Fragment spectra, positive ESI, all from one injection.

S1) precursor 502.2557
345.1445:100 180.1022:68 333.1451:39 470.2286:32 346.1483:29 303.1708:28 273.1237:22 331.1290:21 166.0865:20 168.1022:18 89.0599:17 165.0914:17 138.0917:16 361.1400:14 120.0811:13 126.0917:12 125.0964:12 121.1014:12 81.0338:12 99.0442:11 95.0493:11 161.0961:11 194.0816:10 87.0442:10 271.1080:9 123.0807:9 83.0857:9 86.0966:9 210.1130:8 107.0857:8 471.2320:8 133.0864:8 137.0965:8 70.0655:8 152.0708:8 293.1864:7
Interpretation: C26H36N3O7+; most likely C26H35N3O7 as [M+H]+. No structure assigned. Estimated probability 0.77. Elutes at 3.5 min.
Peaks:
70.0655 C4H8N+
81.0338 C5H5O+
83.0857 C6H11+
86.0966 C5H12N+
87.0442 C4H7O2+
95.0493 C6H7O+
99.0442 C5H7O2+
107.0857 C8H11+
120.0811 C8H10N+
121.1014 C9H13+
123.0807 C8H11O+
125.0964 C8H13O+
126.0917 C7H12NO+
137.0965 C9H13O+
138.0917 C8H12NO+
152.0708 C8H10NO2+
161.0961 C11H13O+
165.0914 C10H13O2+
166.0865 C9H12NO2+
168.1022 C9H14NO2+
180.1022 C10H14NO2+
194.0816 C10H12NO3+
210.1130 C11H16NO3+
271.1080 C15H15N2O3+
273.1237 C15H17N2O3+
293.1864 C16H25N2O3+
303.1708 C17H23N2O3+
331.1290 C17H19N2O5+
333.1451 C17H21N2O5+
345.1445 C18H21N2O5+
361.1400 C18H21N2O6+
470.2286 C25H32N3O6+ (loss of CH4O)

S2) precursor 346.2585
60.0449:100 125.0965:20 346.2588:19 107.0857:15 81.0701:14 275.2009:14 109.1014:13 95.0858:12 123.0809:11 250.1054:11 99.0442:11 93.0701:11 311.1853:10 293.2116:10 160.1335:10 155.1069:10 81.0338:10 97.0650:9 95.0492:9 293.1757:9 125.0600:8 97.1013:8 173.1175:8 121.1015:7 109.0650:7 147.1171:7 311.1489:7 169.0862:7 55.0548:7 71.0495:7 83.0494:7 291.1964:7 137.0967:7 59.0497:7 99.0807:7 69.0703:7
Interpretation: Tentative composition C18H36NO5+. A better scan would help confirm this. Estimated probability 0.74. Elutes at 3.4 min.
Peaks:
55.0548 C4H7+
59.0497 C3H7O+
69.0703 C5H9+
71.0495 C4H7O+
81.0338 C5H5O+
81.0701 C6H9+
83.0494 C5H7O+
93.0701 C7H9+
95.0492 C6H7O+
95.0858 C7H11+
97.0650 C6H9O+
97.1013 C7H13+
99.0442 C5H7O2+
99.0807 C6H11O+
107.0857 C8H11+
109.0650 C7H9O+
109.1014 C8H13+
121.1015 C9H13+
123.0809 C8H11O+
125.0600 C7H9O2+
125.0965 C8H13O+
137.0967 C9H13O+
147.1171 C11H15+
155.1069 C9H15O2+
160.1335 C8H18NO2+
169.0862 C9H13O3+
173.1175 C9H17O3+
275.2009 C18H27O2+ (loss of H9NO3)
293.2116 C18H29O3+ (loss of 2 H2O + NH3)
346.2588 precursor

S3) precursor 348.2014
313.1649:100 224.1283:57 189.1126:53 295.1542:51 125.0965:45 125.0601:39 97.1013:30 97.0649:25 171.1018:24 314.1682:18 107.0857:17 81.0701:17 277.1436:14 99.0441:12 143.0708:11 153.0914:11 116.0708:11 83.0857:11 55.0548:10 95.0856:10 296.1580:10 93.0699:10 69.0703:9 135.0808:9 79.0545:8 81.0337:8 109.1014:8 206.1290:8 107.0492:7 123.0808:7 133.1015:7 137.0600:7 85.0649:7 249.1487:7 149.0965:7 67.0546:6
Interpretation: Tentative composition C16H30NO7+. Elutes at 3.5 min.
Peaks:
55.0548 C4H7+
67.0546 C5H7+
69.0703 C5H9+
79.0545 C6H7+
81.0337 C5H5O+
81.0701 C6H9+
83.0857 C6H11+
85.0649 C5H9O+
93.0699 C7H9+
95.0856 C7H11+
97.0649 C6H9O+
97.1013 C7H13+
99.0441 C5H7O2+
107.0492 C7H7O+
107.0857 C8H11+
109.1014 C8H13+
123.0808 C8H11O+
125.0601 C7H9O2+
125.0965 C8H13O+
133.1015 C10H13+
135.0808 C9H11O+
137.0600 C8H9O2+
143.0708 C7H11O3+
149.0965 C10H13O+
153.0914 C9H13O2+
171.1018 C9H15O3+
189.1126 C9H17O4+
249.1487 C15H21O3+ (loss of CH9NO4)
277.1436 C16H21O4+ (loss of H9NO3)
295.1542 C16H23O5+ (loss of 2 H2O + NH3)
313.1649 C16H25O6+ (loss of H2O + NH3)

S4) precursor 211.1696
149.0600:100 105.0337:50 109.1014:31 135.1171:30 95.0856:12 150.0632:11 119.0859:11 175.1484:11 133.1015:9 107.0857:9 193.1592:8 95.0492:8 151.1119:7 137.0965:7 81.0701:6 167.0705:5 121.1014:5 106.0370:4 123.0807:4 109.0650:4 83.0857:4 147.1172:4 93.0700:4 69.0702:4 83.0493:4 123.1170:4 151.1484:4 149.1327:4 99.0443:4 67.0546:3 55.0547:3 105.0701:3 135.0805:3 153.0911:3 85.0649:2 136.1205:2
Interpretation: C13H23O2+; most likely C13H22O2 as [M+H]+. No structure assigned. Elutes at 3.4 min.

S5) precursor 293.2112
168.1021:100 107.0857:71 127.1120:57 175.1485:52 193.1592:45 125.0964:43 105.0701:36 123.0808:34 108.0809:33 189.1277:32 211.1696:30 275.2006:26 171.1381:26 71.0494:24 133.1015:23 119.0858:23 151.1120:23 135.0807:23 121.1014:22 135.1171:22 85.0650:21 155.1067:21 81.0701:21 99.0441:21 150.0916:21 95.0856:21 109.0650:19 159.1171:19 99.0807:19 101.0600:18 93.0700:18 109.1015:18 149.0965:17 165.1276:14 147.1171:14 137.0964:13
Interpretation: The ion is C18H29O3+. Estimated probability 1.00. Elutes at 3.5 min.
Peaks:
71.0494 C4H7O+
81.0701 C6H9+
85.0650 C5H9O+
93.0700 C7H9+
95.0856 C7H11+
99.0441 C5H7O2+
99.0807 C6H11O+
101.0600 C5H9O2+
105.0701 C8H9+
107.0857 C8H11+
109.0650 C7H9O+
109.1015 C8H13+
119.0858 C9H11+
121.1014 C9H13+
123.0808 C8H11O+
125.0964 C8H13O+
127.1120 C8H15O+
133.1015 C10H13+
135.0807 C9H11O+
135.1171 C10H15+
137.0964 C9H13O+
147.1171 C11H15+
149.0965 C10H13O+
151.1120 C10H15O+
155.1067 C9H15O2+
159.1171 C12H15+
165.1276 C11H17O+
171.1381 C10H19O2+
175.1485 C13H19+
189.1277 C13H17O+
193.1592 C13H21O+
211.1696 C13H23O2+ (loss of C5H6O)
275.2006 C18H27O2+ (loss of H2O)

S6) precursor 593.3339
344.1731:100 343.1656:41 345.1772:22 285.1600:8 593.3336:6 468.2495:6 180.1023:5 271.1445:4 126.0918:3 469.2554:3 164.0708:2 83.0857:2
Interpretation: C33H45N4O6+; most likely C33H44N4O6 as [M+H]+. No structure assigned. Estimated probability 0.74. Elutes at 3.4 min.
Peaks:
180.1023 C10H14NO2+
271.1445 C16H19N2O2+
285.1600 C17H21N2O2+
343.1656 C19H23N2O4+
344.1731 C19H24N2O4+•
468.2495 C26H34N3O5+
593.3336 precursor
Chance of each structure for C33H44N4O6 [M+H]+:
CCC1=C(C)C(Cc2[nH]c(C=C3N=C(CC4NC(=O)C(C)C4CC)C(C)=C3CCC(=O)O)c(CCC(=O)O)c2C)NC1=O (in silico), p=0.16
something else, p=0.84

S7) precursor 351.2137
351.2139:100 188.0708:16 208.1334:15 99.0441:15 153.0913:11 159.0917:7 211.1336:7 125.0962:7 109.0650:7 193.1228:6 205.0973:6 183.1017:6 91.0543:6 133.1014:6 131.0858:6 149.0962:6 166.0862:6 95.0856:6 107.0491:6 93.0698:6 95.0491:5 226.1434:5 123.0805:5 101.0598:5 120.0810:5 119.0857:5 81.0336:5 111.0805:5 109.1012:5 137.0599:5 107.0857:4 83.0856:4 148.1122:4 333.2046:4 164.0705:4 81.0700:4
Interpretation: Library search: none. Ranked ion formulas (unconfirmed): C16H27N6O3+ (score 0.51, explains 100%). The first would be C16H26N6O3 as [M+H]+. If C16H27N6O3+: fragments: 333.2046 C16H25N6O2+, 226.1434 C12H20NO3+, 211.1336 C12H19O3+, 208.1334 C12H18NO2+, 205.0973 C11H13N2O2+, 193.1228 C12H17O2+, 188.0708 C11H10NO2+, 183.1017 C10H15O3+, 166.0862 C9H12NO2+, 164.0705 C9H10NO2+, 159.0917 C10H11N2+, 153.0913 C9H13O2+, 149.0962 C10H13O+, 148.1122 C10H14N+, 137.0599 C8H9O2+, 133.1014 C10H13+, 131.0858 C10H11+, 125.0962 C8H13O+, 123.0805 C8H11O+, 120.0810 C8H10N+, 119.0857 C9H11+, 111.0805 C7H11O+, 109.1012 C8H13+, 109.0650 C7H9O+, 107.0857 C8H11+, 107.0491 C7H7O+, 101.0598 C5H9O2+, 99.0441 C5H7O2+, 95.0856 C7H11+, 95.0491 C6H7O+, 93.0698 C7H9+, 91.0543 C7H7+, 83.0856 C6H11+, 81.0700 C6H9+, 81.0336 C5H5O+. Elutes at 3.5 min.

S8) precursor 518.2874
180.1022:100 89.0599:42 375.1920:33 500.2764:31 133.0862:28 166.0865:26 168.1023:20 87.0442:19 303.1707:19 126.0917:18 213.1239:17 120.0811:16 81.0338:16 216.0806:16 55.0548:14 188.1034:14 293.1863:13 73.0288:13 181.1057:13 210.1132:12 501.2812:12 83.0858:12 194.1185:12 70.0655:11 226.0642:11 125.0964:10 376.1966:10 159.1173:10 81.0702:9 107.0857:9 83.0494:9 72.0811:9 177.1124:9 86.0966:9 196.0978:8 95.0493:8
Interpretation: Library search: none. Ranked ion formulas (unconfirmed): C27H40N3O7+ (score 0.54, explains 100%). The first would be C27H39N3O7 as [M+H]+. If C27H40N3O7+: peaks explained: 500.2764 C27H38N3O6+, 375.1920 C20H27N2O5+, 303.1707 C17H23N2O3+, 293.1863 C16H25N2O3+, 216.0806 C16H10N+, 213.1239 C10H17N2O3+, 210.1132 C11H16NO3+, 196.0978 C10H14NO3+, 194.1185 C11H16NO2+, 188.1034 C7H14N3O3+, 180.1022 C10H14NO2+, 168.1023 C9H14NO2+, 166.0865 C9H12NO2+, 159.1173 C12H15+, 126.0917 C7H12NO+, 125.0964 C8H13O+, 120.0811 C8H10N+, 107.0857 C8H11+, 95.0493 C6H7O+, 87.0442 C4H7O2+, 86.0966 C5H12N+, 83.0858 C6H11+, 83.0494 C5H7O+, 81.0702 C6H9+, 81.0338 C5H5O+, 73.0288 C3H5O2+, 72.0811 C4H10N+, 70.0655 C4H8N+, 55.0548 C4H7+. Losses from the precursor: H2O to 500.2764. Elutes at 3.4 min.

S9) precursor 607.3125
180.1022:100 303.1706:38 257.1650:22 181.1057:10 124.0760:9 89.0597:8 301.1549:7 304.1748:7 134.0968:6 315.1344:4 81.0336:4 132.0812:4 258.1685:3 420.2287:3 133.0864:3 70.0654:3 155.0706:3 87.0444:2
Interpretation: C33H43N4O7+; most likely C33H42N4O7 as [M+H]+. No structure assigned. Class: Tetrapyrroles and derivatives. Estimated probability 0.84. Elutes at 3.5 min.
Peaks:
124.0760 C7H10NO+
134.0968 C9H12N+
180.1022 C10H14NO2+
257.1650 C16H21N2O+
301.1549 C17H21N2O3+
303.1706 C17H23N2O3+
315.1344 C17H19N2O4+

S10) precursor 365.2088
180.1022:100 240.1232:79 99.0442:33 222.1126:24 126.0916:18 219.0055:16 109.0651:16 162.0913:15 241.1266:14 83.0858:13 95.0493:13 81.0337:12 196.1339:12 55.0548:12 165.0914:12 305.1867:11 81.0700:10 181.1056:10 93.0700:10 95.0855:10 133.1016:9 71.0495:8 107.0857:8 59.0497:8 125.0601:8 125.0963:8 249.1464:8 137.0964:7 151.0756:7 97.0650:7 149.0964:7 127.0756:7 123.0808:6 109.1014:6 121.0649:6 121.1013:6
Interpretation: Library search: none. Formula: undetermined. Losses from the precursor: C2H4O2 to 305.1867. Fragments with one fitting formula: 149.0964 C10H13O+, 137.0964 C9H13O+, 133.1016 C10H13+, 127.0756 C7H11O2+, 126.0916 C7H12NO+, 125.0963 C8H13O+, 125.0601 C7H9O2+, 123.0808 C8H11O+, 121.1013 C9H13+, 121.0649 C8H9O+, 109.1014 C8H13+, 109.0651 C7H9O+, 107.0857 C8H11+, 99.0442 C5H7O2+, 97.0650 C6H9O+, 95.0855 C7H11+, 95.0493 C6H7O+, 93.0700 C7H9+, 83.0858 C6H11+, 81.0700 C6H9+, 81.0337 C5H5O+, 71.0495 C4H7O+, 59.0497 C3H7O+, 55.0548 C4H7+. Elutes at 3.5 min.

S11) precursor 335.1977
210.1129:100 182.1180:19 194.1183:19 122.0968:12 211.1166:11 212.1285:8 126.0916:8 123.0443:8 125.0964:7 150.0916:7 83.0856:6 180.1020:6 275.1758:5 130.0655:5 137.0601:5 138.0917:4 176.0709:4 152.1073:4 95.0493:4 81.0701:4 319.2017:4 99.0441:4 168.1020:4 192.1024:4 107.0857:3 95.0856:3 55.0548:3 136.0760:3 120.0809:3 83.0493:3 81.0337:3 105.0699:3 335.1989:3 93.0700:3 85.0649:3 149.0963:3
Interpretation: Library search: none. Ranked ion formulas (unconfirmed): C18H27N2O4+ (score 0.21, explains 95%). Fragments with one fitting formula: 150.0916 C9H12NO+, 130.0655 C9H8N+, 126.0916 C7H12NO+, 125.0964 C8H13O+, 123.0443 C7H7O2+, 122.0968 C8H12N+, 83.0856 C6H11+. Elutes at 3.4 min.

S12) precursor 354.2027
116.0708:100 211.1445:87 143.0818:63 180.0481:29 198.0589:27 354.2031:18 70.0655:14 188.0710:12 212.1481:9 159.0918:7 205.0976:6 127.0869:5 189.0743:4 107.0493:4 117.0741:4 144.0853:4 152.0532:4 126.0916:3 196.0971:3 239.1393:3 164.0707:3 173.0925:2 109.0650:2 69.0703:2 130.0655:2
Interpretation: Tentative composition C17H28N3O5+. This spectrum alone may not be enough to confirm it. Estimated probability 0.65. Elutes at 3.5 min.
Peaks:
70.0655 C4H8N+
107.0493 C7H7O+
116.0708 C5H10NO2+
127.0869 C6H11N2O+
143.0818 C6H11N2O2+
159.0918 C10H11N2+
188.0710 C11H10NO2+
205.0976 C11H13N2O2+
211.1445 C11H19N2O2+
354.2031 precursor

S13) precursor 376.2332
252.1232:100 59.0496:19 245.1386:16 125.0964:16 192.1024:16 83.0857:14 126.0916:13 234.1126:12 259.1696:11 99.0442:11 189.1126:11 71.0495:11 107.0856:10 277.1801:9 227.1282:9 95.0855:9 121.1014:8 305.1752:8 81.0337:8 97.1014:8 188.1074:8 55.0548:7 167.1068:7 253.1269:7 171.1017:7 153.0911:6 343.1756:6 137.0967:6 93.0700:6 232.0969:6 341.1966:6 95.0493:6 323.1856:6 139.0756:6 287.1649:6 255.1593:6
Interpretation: Tentative composition C18H34NO7+. Estimated probability 0.65. Elutes at 3.5 min.
Peaks:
55.0548 C4H7+
59.0496 C3H7O+
71.0495 C4H7O+
81.0337 C5H5O+
83.0857 C6H11+
93.0700 C7H9+
95.0493 C6H7O+
95.0855 C7H11+
97.1014 C7H13+
99.0442 C5H7O2+
107.0856 C8H11+
121.1014 C9H13+
125.0964 C8H13O+
137.0967 C9H13O+
139.0756 C8H11O2+
153.0911 C9H13O2+
167.1068 C10H15O2+
171.1017 C9H15O3+
188.1074 C12H14NO+
189.1126 C9H17O4+
192.1024 C11H14NO2+
227.1282 C12H19O4+
245.1386 C12H21O5+
255.1593 C14H23O4+
259.1696 C17H23O2+
277.1801 C17H25O3+ (loss of CH9NO4)
287.1649 C18H23O3+ (loss of H11NO4)
305.1752 C18H25O4+ (loss of H9NO3)
323.1856 C18H27O5+ (loss of 2 H2O + NH3)
341.1966 C18H29O6+ (loss of H2O + NH3)

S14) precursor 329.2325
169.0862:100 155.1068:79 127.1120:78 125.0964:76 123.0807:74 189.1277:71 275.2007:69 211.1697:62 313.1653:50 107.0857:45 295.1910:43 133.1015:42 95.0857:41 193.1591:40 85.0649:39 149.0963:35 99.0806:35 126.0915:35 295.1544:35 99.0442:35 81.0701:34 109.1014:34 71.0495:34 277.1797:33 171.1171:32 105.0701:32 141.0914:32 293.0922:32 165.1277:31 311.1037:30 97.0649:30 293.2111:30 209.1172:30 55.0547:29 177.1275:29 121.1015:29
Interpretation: Tentative composition C18H33O5+. Estimated probability 0.87. Elutes at 3.5 min.
Peaks:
55.0547 C4H7+
71.0495 C4H7O+
81.0701 C6H9+
85.0649 C5H9O+
95.0857 C7H11+
97.0649 C6H9O+
99.0442 C5H7O2+
99.0806 C6H11O+
105.0701 C8H9+
107.0857 C8H11+
109.1014 C8H13+
121.1015 C9H13+
123.0807 C8H11O+
125.0964 C8H13O+
127.1120 C8H15O+
133.1015 C10H13+
141.0914 C8H13O2+
149.0963 C10H13O+
155.1068 C9H15O2+
165.1277 C11H17O+
169.0862 C9H13O3+
171.1171 C13H15+
177.1275 C12H17O+
193.1591 C13H21O+
211.1697 C13H23O2+
275.2007 C18H27O2+ (loss of 3 H2O)
277.1797 C17H25O3+ (loss of CH8O2)
293.2111 C18H29O3+ (loss of 2 H2O)
295.1910 C17H27O4+ (loss of CH6O)

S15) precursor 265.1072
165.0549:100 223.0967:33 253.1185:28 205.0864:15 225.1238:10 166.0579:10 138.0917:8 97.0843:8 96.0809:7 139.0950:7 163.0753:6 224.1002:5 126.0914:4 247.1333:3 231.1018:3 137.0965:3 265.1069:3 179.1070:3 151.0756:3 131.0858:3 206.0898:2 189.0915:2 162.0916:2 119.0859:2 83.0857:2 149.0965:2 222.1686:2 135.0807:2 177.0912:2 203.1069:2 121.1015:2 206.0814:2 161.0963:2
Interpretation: C14H17O5+; most likely C14H16O5 as [M+H]+. No structure assigned. Estimated probability 0.83. Elutes at 3.4 min.
Peaks:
163.0753 C10H11O2+
165.0549 C9H9O3+
205.0864 C12H13O3+ (loss of C2H4O2)
223.0967 C12H15O4+ (loss of C2H2O)
265.1069 precursor

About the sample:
Organism: Homo sapiens
MS platform: Q Exactive
Study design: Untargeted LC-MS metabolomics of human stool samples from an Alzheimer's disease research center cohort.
Run details: material: stool
Data set: U19 Stanford ADRC Samples
Keywords: metabolomics, stool samples
